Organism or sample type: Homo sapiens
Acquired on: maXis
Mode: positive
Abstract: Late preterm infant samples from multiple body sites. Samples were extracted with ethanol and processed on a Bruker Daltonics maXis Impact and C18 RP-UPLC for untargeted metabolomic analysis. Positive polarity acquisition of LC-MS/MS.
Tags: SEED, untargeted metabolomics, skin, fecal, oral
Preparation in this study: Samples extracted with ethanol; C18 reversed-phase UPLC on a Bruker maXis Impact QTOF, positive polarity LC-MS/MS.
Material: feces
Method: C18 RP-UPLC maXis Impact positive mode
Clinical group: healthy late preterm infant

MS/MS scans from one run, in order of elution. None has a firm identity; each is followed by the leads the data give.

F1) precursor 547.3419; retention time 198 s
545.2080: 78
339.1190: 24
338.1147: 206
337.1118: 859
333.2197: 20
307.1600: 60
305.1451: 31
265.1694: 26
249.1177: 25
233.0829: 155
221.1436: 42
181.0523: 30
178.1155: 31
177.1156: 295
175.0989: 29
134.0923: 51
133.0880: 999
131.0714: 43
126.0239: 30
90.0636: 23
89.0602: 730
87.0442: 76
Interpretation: Candidate ion formulas, none certain: C27H51N2O7S+, score 0.14. Low-mass fragments fit 89.0602 C4H9O2+, 87.0442 C4H7O2+. Often a marker: 89.0602 (polyethylene glycol unit); isomers are possible.

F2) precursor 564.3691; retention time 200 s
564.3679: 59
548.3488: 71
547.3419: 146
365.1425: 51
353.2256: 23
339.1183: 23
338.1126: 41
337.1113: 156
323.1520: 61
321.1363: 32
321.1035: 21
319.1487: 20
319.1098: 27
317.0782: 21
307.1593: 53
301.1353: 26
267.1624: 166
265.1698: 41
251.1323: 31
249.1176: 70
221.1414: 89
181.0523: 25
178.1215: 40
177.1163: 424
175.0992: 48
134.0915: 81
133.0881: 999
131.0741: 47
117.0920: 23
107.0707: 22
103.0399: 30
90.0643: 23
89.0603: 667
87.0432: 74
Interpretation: Candidate ion formulas, none certain: C27H54N3O7S+, score 0.08. Precursor loses NH3 to 547.3419. Low-mass fragments fit 89.0603 C4H9O2+, 87.0432 C4H7O2+. Often a marker: 89.0603 (polyethylene glycol unit); isomers are possible.

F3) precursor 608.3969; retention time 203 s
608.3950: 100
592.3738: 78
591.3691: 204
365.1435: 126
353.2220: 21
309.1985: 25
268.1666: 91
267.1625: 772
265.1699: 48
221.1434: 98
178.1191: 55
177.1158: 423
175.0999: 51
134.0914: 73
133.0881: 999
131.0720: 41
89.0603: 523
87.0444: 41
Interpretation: Precursor loses NH3 to 591.3691. Low-mass fragments fit 89.0603 C4H9O2+. Often a marker: 89.0603 (polyethylene glycol unit); isomers are possible.

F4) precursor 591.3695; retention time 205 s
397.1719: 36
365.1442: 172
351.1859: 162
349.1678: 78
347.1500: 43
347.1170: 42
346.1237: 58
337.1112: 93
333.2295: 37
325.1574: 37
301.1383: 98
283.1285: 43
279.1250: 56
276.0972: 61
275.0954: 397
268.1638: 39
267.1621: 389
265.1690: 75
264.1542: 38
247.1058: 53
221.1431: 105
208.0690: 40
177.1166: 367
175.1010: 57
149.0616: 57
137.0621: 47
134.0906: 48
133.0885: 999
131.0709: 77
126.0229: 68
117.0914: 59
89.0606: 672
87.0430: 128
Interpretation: Low-mass fragments fit 89.0606 C4H9O2+, 87.0430 C4H7O2+. Often a marker: 89.0606 (polyethylene glycol unit); isomers are possible.

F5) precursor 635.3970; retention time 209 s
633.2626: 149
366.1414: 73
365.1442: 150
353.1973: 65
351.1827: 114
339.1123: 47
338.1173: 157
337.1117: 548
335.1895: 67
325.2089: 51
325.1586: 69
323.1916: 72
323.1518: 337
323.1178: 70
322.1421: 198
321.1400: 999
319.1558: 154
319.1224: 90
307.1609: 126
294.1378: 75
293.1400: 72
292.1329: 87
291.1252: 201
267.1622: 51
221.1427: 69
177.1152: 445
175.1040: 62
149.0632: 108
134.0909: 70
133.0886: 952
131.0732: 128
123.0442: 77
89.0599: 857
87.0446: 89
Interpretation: Low-mass fragments fit 89.0599 C4H9O2+, 87.0446 C4H7O2+. Often a marker: 89.0599 (polyethylene glycol unit); isomers are possible.

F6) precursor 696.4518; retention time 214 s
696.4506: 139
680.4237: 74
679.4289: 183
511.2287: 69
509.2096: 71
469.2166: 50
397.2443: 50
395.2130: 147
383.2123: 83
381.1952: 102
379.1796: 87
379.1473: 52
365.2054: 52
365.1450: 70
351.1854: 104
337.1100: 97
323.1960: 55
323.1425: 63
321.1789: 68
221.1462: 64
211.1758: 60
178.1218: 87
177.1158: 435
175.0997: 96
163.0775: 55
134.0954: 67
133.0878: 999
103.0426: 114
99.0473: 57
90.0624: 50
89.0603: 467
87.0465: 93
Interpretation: Precursor loses NH3 to 679.4289. Low-mass fragments fit 89.0603 C4H9O2+. Often a marker: 89.0603 (polyethylene glycol unit); isomers are possible.

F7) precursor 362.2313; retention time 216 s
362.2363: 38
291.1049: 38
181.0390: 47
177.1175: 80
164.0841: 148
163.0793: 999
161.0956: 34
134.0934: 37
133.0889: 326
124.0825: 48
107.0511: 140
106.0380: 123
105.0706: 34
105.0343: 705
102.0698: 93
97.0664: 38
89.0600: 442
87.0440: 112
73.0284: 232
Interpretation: Low-mass fragments fit 89.0600 C4H9O2+, 87.0440 C4H7O2+, 73.0284 C3H5O2+. Often a marker: 89.0600 (polyethylene glycol unit); isomers are possible.

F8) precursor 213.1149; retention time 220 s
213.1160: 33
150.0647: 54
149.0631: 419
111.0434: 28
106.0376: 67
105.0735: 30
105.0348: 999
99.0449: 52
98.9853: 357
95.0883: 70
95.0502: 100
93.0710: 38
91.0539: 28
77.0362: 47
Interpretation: Best ion formula, uncertain: C11H17O4+. This scan alone may not settle the call. Confidence 0.71.
Peak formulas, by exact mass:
- 105.0348 = C7H5O+
- 99.0449 = C5H7O2+
- 95.0502 = C6H7O+
